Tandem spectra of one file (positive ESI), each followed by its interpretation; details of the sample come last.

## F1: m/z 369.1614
strong (>30%): 105.068 [C3H9N2O2+] 236.110 [C16H14NO+]
medium (5-30%): 101.055 106.073 111.041 237.111
weak (<5%): 126.052 129.054 130.072 268.140
-> Tentatively O=C1c2ccccc2CN1Cc1cccc(CN2Cc3ccccc3C2=O)c1 (C24H20N2O2, [M+H]+). This scan alone may not settle the call. Observed at 238 s.
Structure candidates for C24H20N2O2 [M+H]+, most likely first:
O=C1c2ccccc2CN1Cc1cccc(CN2Cc3ccccc3C2=O)c1 0.65
something else 0.35

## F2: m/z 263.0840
strong (>30%): 167.062 [C11H7N2+ (loss of C5H4O2)] 185.073
medium (5-30%): 140.050 [C10H6N+] 168.064 186.074
weak (<5%): 116.051 187.083 195.049
-> Tentatively furan-2-yl(9H-pyrido[3,4-b]indol-1-yl)methanone, O=C(c1ccco1)c1nccc2c1[nH]c1ccccc12 (C16H10N2O2, [M+H]+). Observed at 289 s.
Structure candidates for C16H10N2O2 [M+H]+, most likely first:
furan-2-yl(9H-pyrido[3,4-b]indol-1-yl)methanone, O=C(c1ccco1)c1nccc2c1[nH]c1ccccc12 0.65
furan-2-yl(pyrrolo[1,2-a]quinoxalin-4-yl)methanone, O=C(c1ccco1)c1nc2ccccc2n2cccc12 0.03
something else 0.32

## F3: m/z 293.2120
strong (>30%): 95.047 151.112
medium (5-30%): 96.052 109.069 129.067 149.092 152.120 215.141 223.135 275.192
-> Tentative composition C18H29O3+. Some main peaks are unassigned, so the spectrum may be mixed. Observed at 305 s.

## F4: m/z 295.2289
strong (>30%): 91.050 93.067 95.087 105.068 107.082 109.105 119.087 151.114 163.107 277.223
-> Composition C18H31O3+; not identified further. Some main peaks are unassigned, so the spectrum may be mixed. Observed at 334 s.

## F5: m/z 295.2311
strong (>30%): 91.053 [C7H7+] 93.068 95.080 105.069 [C8H9+] 107.084 [C8H11+] 109.093 119.085 [C9H11+] 151.112 [C10H15O+] 277.217 [C18H29O2+ (loss of H2O)]
medium (5-30%): 97.063 [C6H9O+]
-> Tentative composition C18H31O3+. Observed at 337 s.

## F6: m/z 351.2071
strong (>30%): 251.084 [C15H11N2O2+] 294.138
medium (5-30%): 223.086 [C14H11N2O+] 252.091 295.142 351.209 [C22H27N2O2+ precursor]
weak (<5%): 265.114 307.148
-> [M+H]+ of C22H26N2O2, probably 1,4-Bis(butylamino)anthracene-9,10-dione, CCCCNc1ccc(NCCCC)c2c1C(=O)c1ccccc1C2=O. Likely class: Anthracenes. Observed at 431 s.
Structure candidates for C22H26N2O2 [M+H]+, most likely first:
1,4-Bis(butylamino)anthracene-9,10-dione, CCCCNc1ccc(NCCCC)c2c1C(=O)c1ccccc1C2=O 0.75
1,4-bis(2-methylpropylamino)anthracene-9,10-dione, CC(C)CNc1ccc(NCC(C)C)c2c1C(=O)c1ccccc1C2=O 0.05
something else 0.20

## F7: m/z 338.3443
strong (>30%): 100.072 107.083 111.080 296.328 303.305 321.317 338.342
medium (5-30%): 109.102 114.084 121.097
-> C22H44NO+; most likely C22H43NO as [M+H]+. No structure assigned. Observed at 488 s.

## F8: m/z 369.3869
strong (>30%): 130.159 [C8H20N+] 214.256 [C14H32N+] 242.282 [C16H36N+] 243.290
medium (5-30%): 111.035 131.169 158.184 159.126 186.219 367.402
-> Tentatively 1-octyl-3-tetradecylurea, CCCCCCCCCCCCCCNC(=O)NCCCCCCCC or a related isomer (C23H48N2O, [M+H]+). Likely class: Organic carbonic acids and derivatives. This scan alone may not settle the call. Observed at 489 s.
Structure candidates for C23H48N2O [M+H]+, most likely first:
1-octyl-3-tetradecylurea, CCCCCCCCCCCCCCNC(=O)NCCCCCCCC 0.50
something else 0.50

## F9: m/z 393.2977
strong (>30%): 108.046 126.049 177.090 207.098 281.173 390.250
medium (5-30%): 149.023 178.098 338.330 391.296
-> Formula candidates: C19H41N2O6+ 0.09. Observed at 489 s.

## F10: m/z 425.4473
strong (>30%): 425.447 [C27H57N2O+ precursor]
medium (5-30%): 186.221 [C12H28N+] 214.253 [C14H32N+]
weak (<5%): 187.223 215.258 229.226 [C13H29N2O+] 257.259 [C15H33N2O+]
-> [M+H]+ of C27H56N2O; probably 1-dodecyl-3-tetradecylurea, CCCCCCCCCCCCCCNC(=O)NCCCCCCCCCCCC or a near isomer. Likely class: Organic carbonic acids and derivatives. Observed at 546 s.
Structure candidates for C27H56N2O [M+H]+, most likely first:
1-dodecyl-3-tetradecylurea, CCCCCCCCCCCCCCNC(=O)NCCCCCCCCCCCC 0.75
something else 0.25

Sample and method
Instrument: micrOTOF-Q II
Run type: medium control
Data set: Marine Actinos including LomC and Lym standards
